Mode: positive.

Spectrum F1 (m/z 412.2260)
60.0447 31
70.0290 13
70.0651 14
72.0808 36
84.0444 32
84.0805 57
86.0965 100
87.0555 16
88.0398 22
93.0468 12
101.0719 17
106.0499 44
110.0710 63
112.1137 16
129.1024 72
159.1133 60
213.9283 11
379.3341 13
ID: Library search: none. Candidate ion formulas, none certain: C20H34N3O4S+, score 0.20. Low-mass fragments fit 159.1133 C7H15N2O2+, 129.1024 C6H13N2O+, 110.0710 C5H8N3+, 106.0499 C3H8NO3+, 88.0398 C3H6NO2+, 87.0555 C3H7N2O+, 86.0965 C5H12N+, 84.0805 C5H10N+, 84.0444 C4H6NO+, 72.0808 C4H10N+, 70.0651 C4H8N+, 70.0290 C3H4NO+, 60.0447 C2H6NO+. It comes off at 282 s. CE 32.

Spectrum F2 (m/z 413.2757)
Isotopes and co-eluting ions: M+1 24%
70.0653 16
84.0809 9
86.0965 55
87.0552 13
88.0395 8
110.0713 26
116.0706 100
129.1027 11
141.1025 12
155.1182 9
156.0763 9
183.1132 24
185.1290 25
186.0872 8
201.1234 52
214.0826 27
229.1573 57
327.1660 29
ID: Ion formula probably C20H37N4O5+. Confidence 0.51. It comes off at 276 s. CE 32.
Fragment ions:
327.1660 C14H23N4O5+ (C6H14 lost)
214.0826 C8H12N3O4+
201.1234 C9H17N2O3+
186.0872 C7H12N3O3+
185.1290 C9H17N2O2+
183.1132 C9H15N2O2+
156.0763 C6H10N3O2+
155.1182 C8H15N2O+
141.1025 C7H13N2O+
129.1027 C6H13N2O+
116.0706 C5H10NO2+
110.0713 C5H8N3+
88.0395 C3H6NO2+
87.0552 C3H7N2O+
86.0965 C5H12N+
84.0809 C5H10N+
70.0653 C4H8N+

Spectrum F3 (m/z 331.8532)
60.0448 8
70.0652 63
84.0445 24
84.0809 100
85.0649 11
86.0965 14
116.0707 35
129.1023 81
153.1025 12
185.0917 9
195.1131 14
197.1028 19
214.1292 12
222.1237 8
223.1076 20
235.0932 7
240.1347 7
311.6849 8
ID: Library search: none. No confident formula. Low-mass fragments fit 129.1023 C6H13N2O+, 116.0707 C5H10NO2+, 86.0965 C5H12N+, 85.0649 C5H9O+, 84.0809 C5H10N+, 84.0445 C4H6NO+, 70.0652 C4H8N+, 60.0448 C2H6NO+. The spectrum may be mixed. It comes off at 264 s. CE 32.

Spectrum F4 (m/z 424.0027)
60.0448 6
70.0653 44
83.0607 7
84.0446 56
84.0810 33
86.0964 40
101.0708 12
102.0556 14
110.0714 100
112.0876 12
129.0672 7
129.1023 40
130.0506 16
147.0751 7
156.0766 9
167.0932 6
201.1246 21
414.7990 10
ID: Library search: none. No confident formula. Low-mass fragments fit 167.0932 C7H11N4O+, 156.0766 C6H10N3O2+, 130.0506 C5H8NO3+, 129.1023 C6H13N2O+, 110.0714 C5H8N3+, 102.0556 C4H8NO2+, 101.0708 C4H9N2O+, 86.0964 C5H12N+, 84.0810 C5H10N+, 84.0446 C4H6NO+, 83.0607 C4H7N2+, 70.0653 C4H8N+, 60.0448 C2H6NO+. It comes off at 270 s. CE 32.

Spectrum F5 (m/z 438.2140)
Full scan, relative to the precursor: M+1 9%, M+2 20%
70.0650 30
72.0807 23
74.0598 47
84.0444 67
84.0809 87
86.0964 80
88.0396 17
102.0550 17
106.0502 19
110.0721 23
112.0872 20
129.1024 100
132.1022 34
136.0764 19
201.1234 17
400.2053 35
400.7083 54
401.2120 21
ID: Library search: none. Candidate ion formulas, none certain: C23H28N5O4+, score 0.25. Low-mass fragments fit 136.0764 C8H10NO+, 132.1022 C6H14NO2+, 129.1024 C6H13N2O+, 112.0872 C5H10N3+, 106.0502 C3H8NO3+, 102.0550 C4H8NO2+, 88.0396 C3H6NO2+, 86.0964 C5H12N+, 84.0809 C5H10N+, 84.0444 C4H6NO+, 74.0598 C3H8NO+, 72.0807 C4H10N+, 70.0650 C4H8N+. It comes off at 260 s. CE 32.

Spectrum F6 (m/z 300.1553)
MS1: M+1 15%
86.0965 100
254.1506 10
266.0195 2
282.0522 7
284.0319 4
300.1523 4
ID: Ion formula probably C13H22N3O5+. Another ion of the same compound would help confirm this. Confidence 0.82. It comes off at 271 s. CE 32.
Fragment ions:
300.1523 C13H22N3O5+ (precursor)
254.1506 C12H20N3O3+ (CH2O2 lost)
86.0965 C5H12N+

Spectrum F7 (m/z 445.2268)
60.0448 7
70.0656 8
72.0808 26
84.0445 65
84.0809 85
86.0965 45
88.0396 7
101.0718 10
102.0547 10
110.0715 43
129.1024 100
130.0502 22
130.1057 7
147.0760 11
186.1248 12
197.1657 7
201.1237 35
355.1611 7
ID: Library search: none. Candidate ion formulas, none certain: C23H33N4O3S+, score 0.20. Low-mass fragments fit 147.0760 C5H11N2O3+, 130.0502 C5H8NO3+, 129.1024 C6H13N2O+, 110.0715 C5H8N3+, 102.0547 C4H8NO2+, 88.0396 C3H6NO2+, 86.0965 C5H12N+, 84.0809 C5H10N+, 84.0445 C4H6NO+, 72.0808 C4H10N+, 70.0656 C4H8N+, 60.0448 C2H6NO+. The spectrum may be mixed. It comes off at 287 s. CE 32.

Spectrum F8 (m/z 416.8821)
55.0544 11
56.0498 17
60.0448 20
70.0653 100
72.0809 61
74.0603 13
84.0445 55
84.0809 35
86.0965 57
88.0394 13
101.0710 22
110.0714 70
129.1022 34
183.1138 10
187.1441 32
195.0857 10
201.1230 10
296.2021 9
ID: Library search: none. No confident formula. Low-mass fragments fit 129.1022 C6H13N2O+, 110.0714 C5H8N3+, 101.0710 C4H9N2O+, 88.0394 C3H6NO2+, 86.0965 C5H12N+, 84.0809 C5H10N+, 84.0445 C4H6NO+, 74.0603 C3H8NO+, 72.0809 C4H10N+, 70.0653 C4H8N+, 60.0448 C2H6NO+, 56.0498 C3H6N+, 55.0544 C4H7+. The spectrum may be mixed. It comes off at 266 s. CE 32.

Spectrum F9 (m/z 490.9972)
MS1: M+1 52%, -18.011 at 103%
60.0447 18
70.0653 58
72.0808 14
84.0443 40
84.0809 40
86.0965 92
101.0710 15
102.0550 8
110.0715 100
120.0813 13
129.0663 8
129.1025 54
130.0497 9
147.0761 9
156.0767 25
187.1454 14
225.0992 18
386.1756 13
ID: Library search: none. No confident formula. Low-mass fragments fit 156.0767 C6H10N3O2+, 147.0761 C5H11N2O3+, 130.0497 C5H8NO3+, 129.1025 C6H13N2O+, 129.0663 C5H9N2O2+, 120.0813 C8H10N+, 110.0715 C5H8N3+, 102.0550 C4H8NO2+, 101.0710 C4H9N2O+, 86.0965 C5H12N+, 84.0809 C5H10N+, 84.0443 C4H6NO+, 72.0808 C4H10N+, 70.0653 C4H8N+, 60.0447 C2H6NO+. It comes off at 270 s. CE 32.

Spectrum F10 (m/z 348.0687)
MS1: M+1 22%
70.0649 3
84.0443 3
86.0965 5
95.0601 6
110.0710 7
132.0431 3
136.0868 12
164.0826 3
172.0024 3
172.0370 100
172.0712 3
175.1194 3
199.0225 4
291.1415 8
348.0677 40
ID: Ion C14H15NNaO8+, likely [M+Na]+ of C14H15NO8; structure open. Class: Organooxygen compounds. Confidence 0.73. It comes off at 282 s. CE 32.
Fragment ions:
348.0677 C14H15NNaO8+ (precursor)
172.0370 C8H7NNaO2+
Possible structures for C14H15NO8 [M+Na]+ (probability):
Dihyroxy-1H-indole glucuronide I, O=C(O)C1OC(Oc2cc3[nH]ccc3cc2O)C(O)C(O)C1O (5%)
O=C(O)C1OC(OC2C=NOc3ccccc32)C(O)C(O)C1O (in silico) (5%)
other (90%)

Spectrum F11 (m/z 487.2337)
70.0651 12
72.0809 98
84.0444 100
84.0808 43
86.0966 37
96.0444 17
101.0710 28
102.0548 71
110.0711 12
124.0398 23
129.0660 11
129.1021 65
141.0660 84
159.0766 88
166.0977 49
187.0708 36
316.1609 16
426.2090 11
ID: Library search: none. Candidate ion formulas, none certain: C28H31N4O4+, score 0.13. Low-mass fragments fit 166.0977 C8H12N3O+, 159.0766 C6H11N2O3+, 141.0660 C6H9N2O2+, 129.1021 C6H13N2O+, 129.0660 C5H9N2O2+, 124.0398 C6H6NO2+, 110.0711 C5H8N3+, 102.0548 C4H8NO2+, 101.0710 C4H9N2O+, 96.0444 C5H6NO+, 86.0966 C5H12N+, 84.0808 C5H10N+, 84.0444 C4H6NO+, 72.0809 C4H10N+, 70.0651 C4H8N+. The spectrum may be mixed. It comes off at 283 s. CE 32.

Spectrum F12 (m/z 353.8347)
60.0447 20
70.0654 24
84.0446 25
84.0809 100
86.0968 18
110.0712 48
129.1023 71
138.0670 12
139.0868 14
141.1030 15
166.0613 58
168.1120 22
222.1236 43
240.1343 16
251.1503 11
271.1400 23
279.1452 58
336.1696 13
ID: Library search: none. No confident formula. Low-mass fragments fit 141.1030 C7H13N2O+, 139.0868 C7H11N2O+, 129.1023 C6H13N2O+, 110.0712 C5H8N3+, 86.0968 C5H12N+, 84.0809 C5H10N+, 84.0446 C4H6NO+, 70.0654 C4H8N+, 60.0447 C2H6NO+. The spectrum may be mixed. It comes off at 264 s. CE 32.

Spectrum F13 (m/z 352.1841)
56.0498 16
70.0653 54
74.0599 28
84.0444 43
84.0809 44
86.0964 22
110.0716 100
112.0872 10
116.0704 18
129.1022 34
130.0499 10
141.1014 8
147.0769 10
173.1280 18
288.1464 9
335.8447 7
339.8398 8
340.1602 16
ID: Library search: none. No confident formula. Low-mass fragments fit 147.0769 C5H11N2O3+, 130.0499 C5H8NO3+, 129.1022 C6H13N2O+, 116.0704 C5H10NO2+, 112.0872 C5H10N3+, 110.0716 C5H8N3+, 86.0964 C5H12N+, 84.0809 C5H10N+, 84.0444 C4H6NO+, 74.0599 C3H8NO+, 70.0653 C4H8N+, 56.0498 C3H6N+. The spectrum may be mixed. It comes off at 267 s. CE 32.

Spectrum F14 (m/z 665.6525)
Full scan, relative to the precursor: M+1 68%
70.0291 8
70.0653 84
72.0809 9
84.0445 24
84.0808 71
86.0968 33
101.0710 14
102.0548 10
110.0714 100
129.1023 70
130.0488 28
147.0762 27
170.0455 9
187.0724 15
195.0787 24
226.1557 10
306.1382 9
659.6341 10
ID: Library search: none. No confident formula. Low-mass fragments fit 147.0762 C5H11N2O3+, 129.1023 C6H13N2O+, 110.0714 C5H8N3+, 102.0548 C4H8NO2+, 101.0710 C4H9N2O+, 86.0968 C5H12N+, 84.0808 C5H10N+, 84.0445 C4H6NO+, 72.0809 C4H10N+, 70.0653 C4H8N+, 70.0291 C3H4NO+. It comes off at 269 s. CE 32.

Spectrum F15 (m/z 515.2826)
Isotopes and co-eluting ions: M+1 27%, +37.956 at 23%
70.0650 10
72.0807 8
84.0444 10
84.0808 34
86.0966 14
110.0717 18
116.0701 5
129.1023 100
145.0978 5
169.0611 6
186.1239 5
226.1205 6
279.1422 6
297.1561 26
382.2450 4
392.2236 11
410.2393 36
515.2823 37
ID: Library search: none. Candidate ion formulas, none certain: C22H39N6O8+, score 0.25. Low-mass fragments fit 169.0611 C7H9N2O3+, 145.0978 C6H13N2O2+, 129.1023 C6H13N2O+, 110.0717 C5H8N3+, 86.0966 C5H12N+, 84.0808 C5H10N+, 84.0444 C4H6NO+, 72.0807 C4H10N+, 70.0650 C4H8N+. It comes off at 260 s. CE 32.

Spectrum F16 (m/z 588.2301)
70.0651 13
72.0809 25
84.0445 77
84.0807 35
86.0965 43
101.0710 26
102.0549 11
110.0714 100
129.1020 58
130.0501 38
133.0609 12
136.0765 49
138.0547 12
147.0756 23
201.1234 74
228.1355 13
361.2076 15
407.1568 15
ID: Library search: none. Candidate ion formulas, none certain: C27H34N5O10+, score 0.17. Low-mass fragments fit 138.0547 C7H8NO2+, 130.0501 C5H8NO3+, 129.1020 C6H13N2O+, 110.0714 C5H8N3+, 102.0549 C4H8NO2+, 101.0710 C4H9N2O+, 86.0965 C5H12N+, 84.0807 C5H10N+, 84.0445 C4H6NO+, 72.0809 C4H10N+, 70.0651 C4H8N+. The spectrum may be mixed. It comes off at 285 s. CE 32.

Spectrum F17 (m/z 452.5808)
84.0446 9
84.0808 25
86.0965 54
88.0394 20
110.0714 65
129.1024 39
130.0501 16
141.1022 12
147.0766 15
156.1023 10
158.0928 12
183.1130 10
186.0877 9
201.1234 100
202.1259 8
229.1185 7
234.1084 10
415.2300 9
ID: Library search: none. No confident formula. Low-mass fragments fit 158.0928 C6H12N3O2+, 156.1023 C8H14NO2+, 147.0766 C5H11N2O3+, 141.1022 C7H13N2O+, 130.0501 C5H8NO3+, 129.1024 C6H13N2O+, 110.0714 C5H8N3+, 88.0394 C3H6NO2+, 86.0965 C5H12N+, 84.0808 C5H10N+, 84.0446 C4H6NO+. It comes off at 283 s. CE 32.

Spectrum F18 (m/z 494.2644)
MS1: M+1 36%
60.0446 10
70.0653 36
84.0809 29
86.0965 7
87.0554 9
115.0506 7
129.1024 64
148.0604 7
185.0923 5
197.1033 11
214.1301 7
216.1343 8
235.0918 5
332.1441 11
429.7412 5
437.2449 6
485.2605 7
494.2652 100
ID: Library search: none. No confident formula. Low-mass fragments fit 129.1024 C6H13N2O+, 115.0506 C4H7N2O2+, 87.0554 C3H7N2O+, 86.0965 C5H12N+, 84.0809 C5H10N+, 70.0653 C4H8N+, 60.0446 C2H6NO+. It comes off at 264 s. CE 32.

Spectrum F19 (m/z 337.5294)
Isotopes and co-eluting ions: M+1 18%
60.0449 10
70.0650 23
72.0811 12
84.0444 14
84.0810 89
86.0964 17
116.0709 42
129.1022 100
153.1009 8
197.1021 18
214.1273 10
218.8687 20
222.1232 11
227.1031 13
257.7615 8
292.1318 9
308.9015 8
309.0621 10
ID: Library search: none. No confident formula. Low-mass fragments fit 129.1022 C6H13N2O+, 116.0709 C5H10NO2+, 86.0964 C5H12N+, 84.0810 C5H10N+, 84.0444 C4H6NO+, 72.0811 C4H10N+, 70.0650 C4H8N+, 60.0449 C2H6NO+. It comes off at 278 s. CE 32.

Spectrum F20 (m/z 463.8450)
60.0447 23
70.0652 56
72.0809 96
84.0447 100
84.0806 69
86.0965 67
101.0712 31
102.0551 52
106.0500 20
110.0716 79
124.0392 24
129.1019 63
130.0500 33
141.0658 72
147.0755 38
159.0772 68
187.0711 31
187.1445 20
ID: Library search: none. No confident formula. Low-mass fragments fit 141.0658 C6H9N2O2+, 130.0500 C5H8NO3+, 124.0392 C6H6NO2+, 110.0716 C5H8N3+, 106.0500 C3H8NO3+, 102.0551 C4H8NO2+, 101.0712 C4H9N2O+, 86.0965 C5H12N+, 84.0806 C5H10N+, 84.0447 C4H6NO+, 72.0809 C4H10N+, 70.0652 C4H8N+, 60.0447 C2H6NO+. The spectrum may be mixed. It comes off at 275 s. CE 32.

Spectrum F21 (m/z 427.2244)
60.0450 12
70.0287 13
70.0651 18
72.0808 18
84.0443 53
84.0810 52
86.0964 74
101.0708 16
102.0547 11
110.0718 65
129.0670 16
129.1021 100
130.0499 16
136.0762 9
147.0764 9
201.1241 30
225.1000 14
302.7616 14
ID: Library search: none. No confident formula. Low-mass fragments fit 147.0764 C5H11N2O3+, 136.0762 C8H10NO+, 130.0499 C5H8NO3+, 129.1021 C6H13N2O+, 102.0547 C4H8NO2+, 101.0708 C4H9N2O+, 86.0964 C5H12N+, 84.0810 C5H10N+, 84.0443 C4H6NO+, 72.0808 C4H10N+, 70.0651 C4H8N+, 70.0287 C3H4NO+, 60.0450 C2H6NO+. The spectrum may be mixed. It comes off at 286 s. CE 32.

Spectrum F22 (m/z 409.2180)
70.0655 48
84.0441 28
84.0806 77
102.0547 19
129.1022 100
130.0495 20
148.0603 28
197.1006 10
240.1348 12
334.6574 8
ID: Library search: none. No confident formula. Low-mass fragments fit 130.0495 C5H8NO3+, 129.1022 C6H13N2O+, 102.0547 C4H8NO2+, 84.0806 C5H10N+, 84.0441 C4H6NO+, 70.0655 C4H8N+. The spectrum may be mixed. It comes off at 264 s. CE 32.

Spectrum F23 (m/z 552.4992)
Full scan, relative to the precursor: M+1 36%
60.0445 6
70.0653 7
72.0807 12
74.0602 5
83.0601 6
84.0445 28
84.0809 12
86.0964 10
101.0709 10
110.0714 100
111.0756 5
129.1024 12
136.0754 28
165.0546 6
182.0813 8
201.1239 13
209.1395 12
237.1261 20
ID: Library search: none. No confident formula. Low-mass fragments fit 129.1024 C6H13N2O+, 110.0714 C5H8N3+, 101.0709 C4H9N2O+, 86.0964 C5H12N+, 84.0809 C5H10N+, 84.0445 C4H6NO+, 83.0601 C4H7N2+, 74.0602 C3H8NO+, 72.0807 C4H10N+, 70.0653 C4H8N+, 60.0445 C2H6NO+. It comes off at 286 s. CE 32.

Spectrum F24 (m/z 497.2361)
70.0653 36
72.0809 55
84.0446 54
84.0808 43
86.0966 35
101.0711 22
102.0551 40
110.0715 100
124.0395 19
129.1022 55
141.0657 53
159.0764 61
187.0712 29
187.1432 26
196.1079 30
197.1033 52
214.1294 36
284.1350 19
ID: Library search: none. Candidate ion formulas, none certain: C21H33N6O8+, score 0.11. Low-mass fragments fit 159.0764 C6H11N2O3+, 141.0657 C6H9N2O2+, 129.1022 C6H13N2O+, 124.0395 C6H6NO2+, 110.0715 C5H8N3+, 102.0551 C4H8NO2+, 101.0711 C4H9N2O+, 86.0966 C5H12N+, 84.0808 C5H10N+, 84.0446 C4H6NO+, 72.0809 C4H10N+, 70.0653 C4H8N+. The spectrum may be mixed. It comes off at 270 s. CE 32.

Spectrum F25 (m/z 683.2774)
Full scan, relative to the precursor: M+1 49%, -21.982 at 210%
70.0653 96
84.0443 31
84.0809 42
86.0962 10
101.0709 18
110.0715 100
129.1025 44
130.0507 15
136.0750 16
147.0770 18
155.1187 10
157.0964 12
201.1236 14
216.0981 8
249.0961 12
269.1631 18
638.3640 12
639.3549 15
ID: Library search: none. No confident formula. Low-mass fragments fit 147.0770 C5H11N2O3+, 129.1025 C6H13N2O+, 110.0715 C5H8N3+, 101.0709 C4H9N2O+, 86.0962 C5H12N+, 84.0809 C5H10N+, 84.0443 C4H6NO+, 70.0653 C4H8N+. It comes off at 275 s. CE 32.

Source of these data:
Organism or sample type: Homo sapiens
Instrument: Thermo Q Exactive HF-X Orbitrap
Preparation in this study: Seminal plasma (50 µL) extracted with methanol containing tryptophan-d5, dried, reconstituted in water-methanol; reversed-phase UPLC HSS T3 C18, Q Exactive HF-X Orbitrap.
This injection: clinical group: low semen quality; material: seminal plasma; birth outcome: Live birth; chromatography: Reversed phase; Acquity UPLC HSS T3 C18 (100 x 2.1mm, 1.8um); seminal quality: LSQ
Project: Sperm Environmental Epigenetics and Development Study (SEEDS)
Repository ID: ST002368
